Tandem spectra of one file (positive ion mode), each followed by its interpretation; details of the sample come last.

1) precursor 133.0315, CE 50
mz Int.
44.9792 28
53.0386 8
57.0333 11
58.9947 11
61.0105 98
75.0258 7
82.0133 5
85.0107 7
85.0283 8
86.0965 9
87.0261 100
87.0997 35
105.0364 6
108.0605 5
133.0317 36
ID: Ion C5H9O2S+, likely [M+H]+ of C5H8O2S; structure open. RT = 935 s.
Ranked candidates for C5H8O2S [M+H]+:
3-methylsulfanyloxolan-2-one, CSC1CCOC1=O 0.19
not listed 0.81
Annotated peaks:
44.9792 = CHS+ (loss of C4H8O2)
53.0386 = C4H5+ (loss of CH4O2S)
57.0333 = C3H5O+ (loss of C2H4OS)
58.9947 = C2H3S+ (loss of C3H6O2)
61.0105 = C2H5S+ (loss of C3H4O2)
75.0258 = C3H7S+ (loss of C2H2O2)
85.0107 = C4H5S+ (loss of CH4O2)
85.0283 = C4H5O2+ (loss of CH4S)
87.0261 = C4H7S+ (loss of CH2O2)
105.0364 = C4H9OS+ (loss of CO)
133.0317 = precursor

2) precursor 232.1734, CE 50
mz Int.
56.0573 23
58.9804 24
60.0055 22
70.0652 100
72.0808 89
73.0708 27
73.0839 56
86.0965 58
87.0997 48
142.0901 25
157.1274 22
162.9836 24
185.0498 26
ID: Composition C11H23N2O3+; not identified further. The selected precursor is its M+1 isotope peak. RT = 928 s

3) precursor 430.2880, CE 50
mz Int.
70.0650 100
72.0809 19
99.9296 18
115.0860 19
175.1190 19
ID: Formula candidates: C25H40N3OS+ 0.30. By mass alone: 115.0860 C5H11N2O+, 72.0809 C4H10N+, 70.0650 C4H8N+. RT = 933 s

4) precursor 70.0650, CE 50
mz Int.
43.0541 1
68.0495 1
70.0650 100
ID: Composition C4H8N+; not identified further. RT = 931 s.
Annotated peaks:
43.0541 = C3H7+ (loss of HCN)
70.0650 = precursor

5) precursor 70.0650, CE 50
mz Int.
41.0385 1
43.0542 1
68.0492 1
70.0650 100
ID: Composition C4H8N+; not identified further. RT = 935 s.
Annotated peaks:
41.0385 = C3H5+ (loss of CH3N)
43.0542 = C3H7+ (loss of HCN)
70.0650 = precursor

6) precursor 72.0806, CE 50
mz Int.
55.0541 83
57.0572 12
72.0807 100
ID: Composition C4H10N+; not identified further. RT = 931 s.
Annotated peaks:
55.0541 = C4H7+ (loss of NH3)
72.0807 = precursor

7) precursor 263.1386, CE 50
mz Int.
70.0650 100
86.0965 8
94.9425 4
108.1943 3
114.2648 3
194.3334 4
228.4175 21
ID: Best ion formula, uncertain: C14H19N2O3+. RT = 937 s.
Ranked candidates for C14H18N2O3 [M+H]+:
Prolylyphenylalanine, O=C(O)C(Cc1ccccc1)NC(=O)C1CCCN1 0.26
not listed 0.74
Annotated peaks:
70.0650 = C4H8N+
86.0965 = C5H12N+

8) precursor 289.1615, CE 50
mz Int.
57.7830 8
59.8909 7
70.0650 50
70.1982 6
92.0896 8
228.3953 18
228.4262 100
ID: Composition C10H21N6O4+; not identified further. This scan alone may not settle the call. Much of the strong signal is not assigned to this ion. RT = 934 s

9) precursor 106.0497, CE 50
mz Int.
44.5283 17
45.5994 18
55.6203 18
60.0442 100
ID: Ion C3H8NO3+, likely [M+H]+ of C3H7NO3; structure open. This scan alone may not settle the call. RT = 929 s.
Ranked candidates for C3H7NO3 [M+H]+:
SERINE, NC(CO)C(=O)O 0.33
1-amino-1,3-dihydroxypropan-2-one, NC(O)C(=O)CO 0.08
not listed 0.59
Annotated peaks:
60.0442 = C2H6NO+ (loss of CH2O2)

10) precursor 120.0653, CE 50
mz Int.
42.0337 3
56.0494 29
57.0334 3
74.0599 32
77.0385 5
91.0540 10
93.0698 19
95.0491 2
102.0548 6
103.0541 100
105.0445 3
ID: Composition C4H10NO3+; not identified further. RT = 935 s

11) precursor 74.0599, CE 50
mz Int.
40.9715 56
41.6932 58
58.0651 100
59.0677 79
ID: Composition C3H8NO+; not identified further. Possibly formed in the source. Much of the strong signal is not assigned to this ion. RT = 928 s

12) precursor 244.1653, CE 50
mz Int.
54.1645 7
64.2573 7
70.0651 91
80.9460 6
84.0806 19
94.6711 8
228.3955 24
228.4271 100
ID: Best ion formula, uncertain: C11H22N3O3+. Much of the strong signal is not assigned to this ion. RT = 939 s

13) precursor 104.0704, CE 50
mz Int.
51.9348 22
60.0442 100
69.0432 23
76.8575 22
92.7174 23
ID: Ion C4H10NO2+, likely [M+H]+ of C4H9NO2; structure open. RT = 937 s.
Ranked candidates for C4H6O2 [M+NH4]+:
CC(=O)C(C)=O 0.14
not listed 0.86
Annotated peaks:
60.0442 = C2H6NO+ (loss of C2H4O)

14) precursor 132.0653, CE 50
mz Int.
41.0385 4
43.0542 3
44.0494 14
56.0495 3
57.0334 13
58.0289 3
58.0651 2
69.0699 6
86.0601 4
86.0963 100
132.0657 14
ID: Composition C5H10NO3+; not identified further. Much of the strong signal is not assigned to this ion. The spectrum may be mixed. RT = 926 s

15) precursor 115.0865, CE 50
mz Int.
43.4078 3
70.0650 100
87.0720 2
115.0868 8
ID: Ion C5H11N2O+, likely [M+H]+ of C5H10N2O; structure open. Class: Carboxylic acids and derivatives. This scan alone may not settle the call. RT = 939 s.
Ranked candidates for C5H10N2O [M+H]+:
prolinamide, NC(=O)C1CCCN1 0.29
not listed 0.71
Annotated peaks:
70.0650 = C4H8N+ (loss of CH3NO)
115.0868 = precursor

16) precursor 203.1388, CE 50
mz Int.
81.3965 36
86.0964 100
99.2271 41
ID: Composition C9H19N2O3+; not identified further. Class: Carboxylic acids and derivatives. This scan alone may not settle the call. RT = 938 s.
Ranked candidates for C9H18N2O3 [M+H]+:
Ala-Leu, CC(C)CC(NC(=O)C(C)N)C(=O)O 0.39
Leu-ala, CC(C)CC(N)C(=O)NC(C)C(=O)O 0.05
H-Beta-Ala-Leu-OH, CC(C)CC(NC(=O)CCN)C(=O)O 0.03
not listed 0.53
Annotated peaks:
86.0964 = C5H12N+

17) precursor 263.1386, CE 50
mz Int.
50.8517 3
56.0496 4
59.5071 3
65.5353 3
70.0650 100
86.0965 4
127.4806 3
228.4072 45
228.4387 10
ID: Best ion formula, uncertain: C14H19N2O3+. RT = 932 s.
Annotated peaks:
70.0650 = C4H8N+

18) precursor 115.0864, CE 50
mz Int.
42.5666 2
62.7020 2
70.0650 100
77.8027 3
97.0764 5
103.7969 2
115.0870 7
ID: Composition C5H11N2O+; not identified further. Class: Carboxylic acids and derivatives. RT = 930 s.
Ranked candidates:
3-aminopiperidin-2-one, NC1CCCNC1=O as [M+H]+ 0.27
Ornithine, NCCCC(N)C(=O)O as [M+H-H2O]+ 0.27
prolinamide, NC(=O)C1CCCN1 as [M+H]+ 0.07
not listed 0.39
Annotated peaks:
70.0650 = C4H8N+ (loss of CH3NO)
97.0764 = C5H9N2+ (loss of H2O)
115.0870 = precursor

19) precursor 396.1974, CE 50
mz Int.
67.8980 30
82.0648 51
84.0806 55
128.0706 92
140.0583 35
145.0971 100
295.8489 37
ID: Ion C15H30N3O9+, likely [M+H]+ of C15H29N3O9; structure open. This scan alone may not settle the call. RT = 932 s.
Annotated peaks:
82.0648 = C5H8N+
84.0806 = C5H10N+
128.0706 = C6H10NO2+
140.0583 = C6H8N2O2+•
145.0971 = C6H13N2O2+

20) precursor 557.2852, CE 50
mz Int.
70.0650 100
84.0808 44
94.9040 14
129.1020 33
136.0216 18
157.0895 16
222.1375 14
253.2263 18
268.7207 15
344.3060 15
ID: By mass alone: 129.1020 C6H13N2O+, 84.0808 C5H10N+, 70.0650 C4H8N+. RT = 933 s

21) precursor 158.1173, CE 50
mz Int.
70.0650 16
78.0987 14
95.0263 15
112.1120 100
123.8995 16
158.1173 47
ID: Ion C8H16NO2+, likely [M+H]+ of C8H15NO2; structure open. Class: Carboxylic acids and derivatives. RT = 932 s.
Annotated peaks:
70.0650 = C4H8N+ (loss of C4H8O2)
112.1120 = C7H14N+ (loss of CH2O2)
158.1173 = precursor

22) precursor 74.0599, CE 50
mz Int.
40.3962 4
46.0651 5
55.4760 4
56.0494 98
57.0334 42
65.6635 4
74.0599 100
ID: Ion C3H8NO+, likely [M+H]+ of C3H7NO; structure open. RT = 926 s.
Ranked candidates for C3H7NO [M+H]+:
Aminoacetone, CC(=O)CN 0.39
Propanamide, CCC(N)=O 0.09
2-aminoprop-2-en-1-ol, C=C(N)CO 0.03
not listed 0.49
Annotated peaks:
46.0651 = C2H8N+ (loss of CO)
56.0494 = C3H6N+ (loss of H2O)
57.0334 = C3H5O+ (loss of NH3)
74.0599 = precursor

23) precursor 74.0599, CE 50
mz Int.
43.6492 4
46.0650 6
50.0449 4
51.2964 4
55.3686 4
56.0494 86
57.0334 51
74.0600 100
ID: Composition C3H8NO+; not identified further. Possibly formed in the source. RT = 933 s.
Annotated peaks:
46.0650 = C2H8N+ (loss of CO)
56.0494 = C3H6N+ (loss of H2O)
57.0334 = C3H5O+ (loss of NH3)
74.0600 = precursor

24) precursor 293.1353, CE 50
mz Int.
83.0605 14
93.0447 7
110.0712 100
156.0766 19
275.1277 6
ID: [M+H]+ of C12H16N6O3; probably His-his, NC(Cc1c[nH]cn1)C(=O)NC(Cc1c[nH]cn1)C(=O)O or a near isomer. Class: Carboxylic acids and derivatives. RT = 937 s.
Ranked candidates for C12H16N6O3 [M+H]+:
His-his, NC(Cc1c[nH]cn1)C(=O)NC(Cc1c[nH]cn1)C(=O)O 0.77
not listed 0.23
Annotated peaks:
83.0605 = C4H7N2+
93.0447 = C5H5N2+
110.0712 = C5H8N3+
156.0766 = C6H10N3O2+

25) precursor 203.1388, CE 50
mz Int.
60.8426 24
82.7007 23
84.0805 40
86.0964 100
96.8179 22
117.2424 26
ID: Composition C9H19N2O3+; not identified further. This scan alone may not settle the call. RT = 926 s.
Ranked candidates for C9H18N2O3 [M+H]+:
Leu-ala, CC(C)CC(N)C(=O)NC(C)C(=O)O 0.11
Ala-Ile, CCC(C)C(NC(=O)C(C)N)C(=O)O 0.03
H-ile-ala-oh, CCC(C)C(N)C(=O)NC(C)C(=O)O 0.03
Ala-Leu, CC(C)CC(NC(=O)C(C)N)C(=O)O 0.03
not listed 0.80
Annotated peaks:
84.0805 = C5H10N+
86.0964 = C5H12N+

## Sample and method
Organism: Escherichia coli
MS platform: Thermo Orbitrap Exploris 240
This injection: time: 2 h; strain: clinical isolate; dose: 4x MIC; material: culture supernatant
Data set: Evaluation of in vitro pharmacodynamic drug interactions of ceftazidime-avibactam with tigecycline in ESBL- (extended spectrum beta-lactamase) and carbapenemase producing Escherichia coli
